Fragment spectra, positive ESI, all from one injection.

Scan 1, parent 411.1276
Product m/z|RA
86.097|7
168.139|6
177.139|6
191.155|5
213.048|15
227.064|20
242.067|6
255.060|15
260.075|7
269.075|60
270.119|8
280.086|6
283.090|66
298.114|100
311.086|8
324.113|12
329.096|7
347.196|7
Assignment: By mass alone: 168.139 C10H18NO+, 86.097 C5H12N+. Retention 293 s.

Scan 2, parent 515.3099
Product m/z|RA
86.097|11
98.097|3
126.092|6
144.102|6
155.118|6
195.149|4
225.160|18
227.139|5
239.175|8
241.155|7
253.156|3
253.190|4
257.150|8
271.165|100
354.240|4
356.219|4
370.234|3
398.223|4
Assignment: By mass alone: 155.118 C8H15N2O+, 144.102 C7H14NO2+, 126.092 C7H12NO+, 86.097 C5H12N+. Retention 306 s.

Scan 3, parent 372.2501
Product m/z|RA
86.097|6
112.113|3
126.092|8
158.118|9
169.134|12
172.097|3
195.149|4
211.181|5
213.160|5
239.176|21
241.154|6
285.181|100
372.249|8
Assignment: Best ion formula, uncertain: C18H34N3O5+. This scan alone may not settle the call. Confidence 0.80. Retention 308 s.
Peaks: 372.249 precursor | 285.181 C14H25N2O4+ (C4H9NO lost) | 241.154 C12H21N2O3+ | 239.176 C13H23N2O2+ | 213.160 C11H21N2O2+ | 211.181 C12H23N2O+ | 169.134 C9H17N2O+ | 158.118 C8H16NO2+ | 126.092 C7H12NO+ | 86.097 C5H12N+

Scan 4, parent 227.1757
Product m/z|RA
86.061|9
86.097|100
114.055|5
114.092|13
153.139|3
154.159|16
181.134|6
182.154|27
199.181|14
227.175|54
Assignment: [M+H]+ of C12H22N2O2; a weak lead is Cyclo(L-leucyl-leucyl), CC(C)CC1NC(=O)C(CC(C)C)NC1=O or something close to it. Confidence 0.52. Retention 280 s.
Peaks: 227.175 precursor | 199.181 C11H23N2O+ (CO lost) | 182.154 C11H20NO+ (CH3NO lost) | 181.134 C10H17N2O+ (C2H6O lost) | 154.159 C10H20N+ (C2H3NO2 lost) | 114.092 C6H12NO+ | 114.055 C5H8NO2+ | 86.097 C5H12N+ | 86.061 C4H8NO+
Chance of each structure for C12H22N2O2 [M+H]+: Cyclo(L-leucyl-leucyl), CC(C)CC1NC(=O)C(CC(C)C)NC1=O 0.49 | Cyclo-(Leu-Ile), CCC(C)C1N=C(O)C(CC(C)C)N=C1O 0.04 | something else 0.47

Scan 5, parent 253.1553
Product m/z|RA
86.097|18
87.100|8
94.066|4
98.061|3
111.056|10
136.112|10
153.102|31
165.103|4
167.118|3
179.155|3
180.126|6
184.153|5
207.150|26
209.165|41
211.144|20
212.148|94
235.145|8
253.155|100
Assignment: Precursor loses C2H2O to 211.144, CO2 to 209.165, CH2O2 to 207.150. By mass alone: 153.102 C8H13N2O+, 136.112 C9H14N+, 111.056 C5H7N2O+, 86.097 C5H12N+. Retention 307 s.

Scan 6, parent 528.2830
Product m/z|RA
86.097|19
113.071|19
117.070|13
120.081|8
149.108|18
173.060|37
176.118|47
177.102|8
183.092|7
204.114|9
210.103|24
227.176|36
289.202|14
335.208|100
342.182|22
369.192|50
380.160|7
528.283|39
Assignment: Ion C27H38N5O6+, likely [M+H]+ of C27H37N5O6; structure open. Confidence 0.81. Retention 276 s.
Peaks: 528.283 precursor | 380.160 C21H22N3O4+ | 369.192 C20H25N4O3+ | 342.182 C19H24N3O3+ | 335.208 C17H27N4O3+ | 227.176 C12H23N2O2+ | 210.103 C13H12N3+ | 204.114 C11H14N3O+ | 183.092 C12H11N2+ | 177.102 C10H13N2O+ | 176.118 C10H14N3+ | 173.060 C11H9O2+ | 149.108 C9H13N2+ | 120.081 C8H10N+ | 117.070 C9H9+ | 113.071 C5H9N2O+ | 86.097 C5H12N+

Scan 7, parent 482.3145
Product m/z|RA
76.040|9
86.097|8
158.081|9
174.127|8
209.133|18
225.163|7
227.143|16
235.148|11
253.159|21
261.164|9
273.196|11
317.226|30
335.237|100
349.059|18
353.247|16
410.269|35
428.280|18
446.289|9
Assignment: By mass alone: 174.127 C12H16N+, 158.081 C7H12NO3+, 86.097 C5H12N+, 76.040 C2H6NO2+. Retention 283 s.

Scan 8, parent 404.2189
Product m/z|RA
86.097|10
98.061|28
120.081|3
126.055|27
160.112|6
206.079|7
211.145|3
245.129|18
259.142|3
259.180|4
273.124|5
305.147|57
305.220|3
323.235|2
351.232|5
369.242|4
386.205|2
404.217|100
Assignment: Best ion formula, uncertain: C21H30N3O5+. Another ion of the same compound would help confirm this. Confidence 0.73. Retention 288 s.
Peaks: 404.217 precursor | 273.124 C15H17N2O3+ | 259.180 C16H23N2O+ | 245.129 C14H17N2O2+ | 211.145 C11H19N2O2+ | 160.112 C11H14N+ | 126.055 C6H8NO2+ | 120.081 C8H10N+ | 98.061 C5H8NO+ | 86.097 C5H12N+

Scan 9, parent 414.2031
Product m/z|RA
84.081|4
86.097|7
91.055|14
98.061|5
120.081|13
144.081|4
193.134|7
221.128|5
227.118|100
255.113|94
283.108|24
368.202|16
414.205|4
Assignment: Ion C22H28N3O5+, likely [M+H]+ of C22H27N3O5; structure open. Likely class: Carboxylic acids and derivatives. Confidence 0.74. Retention 294 s.
Peaks: 414.205 precursor | 283.108 C16H15N2O3+ | 255.113 C15H15N2O2+ | 227.118 C14H15N2O+ | 221.128 C12H17N2O2+ | 193.134 C11H17N2O+ | 120.081 C8H10N+ | 98.061 C5H8NO+ | 91.055 C7H7+ | 86.097 C5H12N+

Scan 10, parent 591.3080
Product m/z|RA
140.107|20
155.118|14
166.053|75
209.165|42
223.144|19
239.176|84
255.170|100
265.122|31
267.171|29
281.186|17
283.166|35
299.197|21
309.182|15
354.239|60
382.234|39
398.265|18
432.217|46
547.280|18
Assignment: By mass alone: 155.118 C8H15N2O+, 140.107 C8H14NO+. Retention 284 s.

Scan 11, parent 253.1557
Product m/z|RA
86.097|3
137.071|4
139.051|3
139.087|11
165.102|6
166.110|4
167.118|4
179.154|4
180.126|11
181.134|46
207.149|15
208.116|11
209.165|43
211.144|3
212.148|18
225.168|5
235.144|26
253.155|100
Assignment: Precursor loses H2O to 235.144, CO2 to 209.165, CH2O2 to 207.149. Ranked ion formulas (unconfirmed): C13H21N2O3+, score 0.79. If right, neutral C13H20N2O3, [M+H]+. If C13H21N2O3+: main product ions: 235.144 C13H19N2O2+, 211.144 C11H19N2O2+, 209.165 C12H21N2O+, 207.149 C12H19N2O+, 181.134 C10H17N2O+, 179.154 C11H19N2+, 167.118 C9H15N2O+, 165.102 C9H13N2O+, 139.087 C7H11N2O+, 139.051 C6H7N2O2+, 137.071 C7H9N2O+, 86.097 C5H12N+. Retention 283 s.

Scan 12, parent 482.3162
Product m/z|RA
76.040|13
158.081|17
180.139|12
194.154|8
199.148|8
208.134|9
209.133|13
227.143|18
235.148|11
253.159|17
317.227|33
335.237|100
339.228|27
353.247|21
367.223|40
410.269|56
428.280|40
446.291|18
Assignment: By mass alone: 158.081 C7H12NO3+, 76.040 C2H6NO2+. Retention 291 s.

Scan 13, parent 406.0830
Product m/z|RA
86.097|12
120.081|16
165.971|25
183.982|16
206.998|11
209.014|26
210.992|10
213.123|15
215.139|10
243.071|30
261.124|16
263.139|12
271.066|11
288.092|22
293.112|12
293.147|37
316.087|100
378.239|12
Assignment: By mass alone: 120.081 C8H10N+, 86.097 C5H12N+. Retention 279 s.

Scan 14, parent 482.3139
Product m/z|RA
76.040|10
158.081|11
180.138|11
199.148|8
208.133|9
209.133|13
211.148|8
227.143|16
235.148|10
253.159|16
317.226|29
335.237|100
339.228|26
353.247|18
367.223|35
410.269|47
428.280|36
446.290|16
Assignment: By mass alone: 158.081 C7H12NO3+, 76.040 C2H6NO2+. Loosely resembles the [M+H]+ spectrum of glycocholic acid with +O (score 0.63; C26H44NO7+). Retention 292 s.

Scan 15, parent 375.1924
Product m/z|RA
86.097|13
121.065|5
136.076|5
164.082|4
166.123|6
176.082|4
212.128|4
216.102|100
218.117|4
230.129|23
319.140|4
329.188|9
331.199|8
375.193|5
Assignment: Ion C20H27N2O5+, likely [M+H]+ of C20H26N2O5; structure open. This scan alone may not settle the call. Confidence 0.78. Retention 277 s.
Peaks: 375.193 precursor | 230.129 C15H18O2+• | 216.102 C13H14NO2+ | 166.123 C10H16NO+ | 136.076 C8H10NO+ | 121.065 C8H9O+ | 86.097 C5H12N+

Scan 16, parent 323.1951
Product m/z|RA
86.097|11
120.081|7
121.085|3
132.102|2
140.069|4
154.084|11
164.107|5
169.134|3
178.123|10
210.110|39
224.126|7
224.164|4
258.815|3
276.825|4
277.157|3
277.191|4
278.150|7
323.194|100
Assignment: Best ion formula, uncertain: C15H28N2NaO4+. Confidence 0.59. Retention 282 s.
Peaks: 323.194 precursor | 224.164 C13H22NO2+ (C2H6NNaO2 lost) | 224.126 C10H19NNaO3+ (C5H9NO lost) | 210.110 C9H17NNaO3+ | 178.123 C11H16NO+ | 169.134 C9H17N2O+ | 164.107 C10H14NO+ | 154.084 C6H13NNaO2+ | 140.069 C5H11NNaO2+ | 132.102 C6H14NO2+ | 120.081 C8H10N+ | 86.097 C5H12N+

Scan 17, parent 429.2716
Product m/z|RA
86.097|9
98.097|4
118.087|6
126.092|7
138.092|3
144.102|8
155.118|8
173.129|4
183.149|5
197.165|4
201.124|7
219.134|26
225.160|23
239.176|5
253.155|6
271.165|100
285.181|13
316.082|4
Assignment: Ion C20H37N4O6+, likely [M+H]+ of C20H36N4O6; structure open. This scan alone may not settle the call. Confidence 0.71. Retention 291 s.
Peaks: 285.181 C14H25N2O4+ | 271.165 C13H23N2O4+ | 253.155 C13H21N2O3+ | 239.176 C13H23N2O2+ | 225.160 C12H21N2O2+ | 219.134 C9H19N2O4+ | 201.124 C9H17N2O3+ | 183.149 C10H19N2O+ | 155.118 C8H15N2O+ | 144.102 C7H14NO2+ | 126.092 C7H12NO+ | 118.087 C5H12NO2+ | 86.097 C5H12N+

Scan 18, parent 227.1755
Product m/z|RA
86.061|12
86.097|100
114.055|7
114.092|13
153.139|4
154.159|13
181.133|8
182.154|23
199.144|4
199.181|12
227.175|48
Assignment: Ion C12H23N2O2+, likely [M+H]+ of C12H22N2O2; structure open. Likely class: Carboxylic acids and derivatives. Confidence 0.77. Retention 286 s.
Peaks: 227.175 precursor | 199.181 C11H23N2O+ (CO lost) | 182.154 C11H20NO+ (CH3NO lost) | 181.133 C10H17N2O+ (C2H6O lost) | 154.159 C10H20N+ (C2H3NO2 lost) | 114.092 C6H12NO+ | 114.055 C5H8NO2+ | 86.097 C5H12N+ | 86.061 C4H8NO+
Chance of each structure for C12H22N2O2 [M+H]+: Cyclo(L-leucyl-leucyl), CC(C)CC1NC(=O)C(CC(C)C)NC1=O 0.42 | Cyclo-(Leu-Ile), CCC(C)C1N=C(O)C(CC(C)C)N=C1O 0.10 | cyclo(L-isoleucyl-isoleucyl), CCC(C)C1NC(=O)C(C(C)CC)NC1=O 0.06 | something else 0.42

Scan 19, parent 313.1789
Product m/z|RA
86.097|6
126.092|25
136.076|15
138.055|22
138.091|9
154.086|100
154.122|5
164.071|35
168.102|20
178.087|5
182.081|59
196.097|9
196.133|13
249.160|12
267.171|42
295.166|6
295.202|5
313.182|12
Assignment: By mass alone: 138.091 C8H12NO+, 136.076 C8H10NO+, 126.092 C7H12NO+, 86.097 C5H12N+. Retention 279 s.

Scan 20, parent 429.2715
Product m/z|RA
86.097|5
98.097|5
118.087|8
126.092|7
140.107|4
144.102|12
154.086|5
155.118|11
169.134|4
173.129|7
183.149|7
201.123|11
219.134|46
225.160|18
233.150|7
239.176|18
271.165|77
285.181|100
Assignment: Ion C20H37N4O6+, likely [M+H]+ of C20H36N4O6; structure open. This scan alone may not settle the call. Confidence 0.71. Retention 278 s.
Peaks: 285.181 C14H25N2O4+ | 271.165 C13H23N2O4+ | 239.176 C13H23N2O2+ | 233.150 C10H21N2O4+ | 225.160 C12H21N2O2+ | 219.134 C9H19N2O4+ | 201.123 C9H17N2O3+ | 183.149 C10H19N2O+ | 173.129 C8H17N2O2+ | 169.134 C9H17N2O+ | 155.118 C8H15N2O+ | 154.086 C8H12NO2+ | 144.102 C7H14NO2+ | 140.107 C8H14NO+ | 126.092 C7H12NO+ | 118.087 C5H12NO2+ | 98.097 C6H12N+ | 86.097 C5H12N+

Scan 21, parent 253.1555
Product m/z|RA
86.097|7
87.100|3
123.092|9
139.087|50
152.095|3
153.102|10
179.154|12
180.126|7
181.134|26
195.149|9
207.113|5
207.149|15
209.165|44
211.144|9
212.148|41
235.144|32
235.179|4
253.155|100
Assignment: Precursor loses H2O to 235.144, CO2 to 209.165, CH2O2 to 207.149, C2H2O3 to 179.154. By mass alone: 153.102 C8H13N2O+, 139.087 C7H11N2O+, 123.092 C7H11N2+, 86.097 C5H12N+. Retention 288 s.

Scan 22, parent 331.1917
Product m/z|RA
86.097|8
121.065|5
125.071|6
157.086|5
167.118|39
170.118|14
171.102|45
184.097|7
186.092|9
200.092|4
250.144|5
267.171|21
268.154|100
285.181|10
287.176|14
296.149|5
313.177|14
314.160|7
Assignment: By mass alone: 171.102 C9H15O3+, 170.118 C9H16NO2+, 167.118 C9H15N2O+, 157.086 C8H13O3+, 125.071 C6H9N2O+, 121.065 C8H9O+, 86.097 C5H12N+. Retention 277 s.

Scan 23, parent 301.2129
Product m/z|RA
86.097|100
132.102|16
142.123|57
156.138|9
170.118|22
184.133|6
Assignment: [M+H]+ of C15H28N2O4; a weak lead is CCCC(=O)NC(C(=O)NC(C(=O)O)C(C)C)C(C)CC or something close to it. Likely class: Carboxylic acids and derivatives. Confidence 0.51. Retention 287 s.
Peaks: 184.133 C10H18NO2+ | 170.118 C9H16NO2+ | 156.138 C9H18NO+ | 142.123 C8H16NO+ | 132.102 C6H14NO2+ | 86.097 C5H12N+
Chance of each structure for C15H28N2O4 [M+H]+: CCCC(=O)NC(C(=O)NC(C(=O)O)C(C)C)C(C)CC 0.19 | CCCC(=O)NC(C(=O)NC(C(=O)O)C(C)CC)C(C)C 0.04 | something else 0.77

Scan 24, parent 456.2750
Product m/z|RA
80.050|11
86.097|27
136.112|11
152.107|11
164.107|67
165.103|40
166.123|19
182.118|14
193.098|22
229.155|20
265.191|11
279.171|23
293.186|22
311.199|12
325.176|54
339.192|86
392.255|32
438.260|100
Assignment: By mass alone: 166.123 C10H16NO+, 165.103 C9H13N2O+, 164.107 C10H14NO+, 152.107 C9H14NO+, 136.112 C9H14N+, 86.097 C5H12N+, 80.050 C5H6N+. Retention 291 s.

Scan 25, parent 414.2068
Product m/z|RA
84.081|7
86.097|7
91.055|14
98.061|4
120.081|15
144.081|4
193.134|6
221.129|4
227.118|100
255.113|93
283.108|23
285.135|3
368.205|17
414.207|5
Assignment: By mass alone: 120.081 C8H10N+, 91.055 C7H7+, 86.097 C5H12N+, 84.081 C5H10N+. Retention 293 s.

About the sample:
Instrument: Q Exactive
Medium: iron-supplemented medium
Run type: medium control
Method: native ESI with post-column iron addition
Extract: PPL SPE, not acidified
Dataset: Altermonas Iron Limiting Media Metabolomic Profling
